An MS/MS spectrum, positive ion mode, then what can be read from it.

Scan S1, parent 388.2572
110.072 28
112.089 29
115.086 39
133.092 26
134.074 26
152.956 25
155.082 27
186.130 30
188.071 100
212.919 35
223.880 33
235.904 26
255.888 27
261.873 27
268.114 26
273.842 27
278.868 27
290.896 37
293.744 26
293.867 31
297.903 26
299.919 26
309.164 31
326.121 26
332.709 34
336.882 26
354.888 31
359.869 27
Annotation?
Unassigned. Retention 3.1 min.

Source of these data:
Organism or sample type: Homo sapiens
Acquired on: maXis
Preparation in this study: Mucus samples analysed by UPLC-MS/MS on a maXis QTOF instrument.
Material: sinus mucus
Study: CF sinusitis samples
Tags: cystic fibrosis, sinusitis, sputum
Accession: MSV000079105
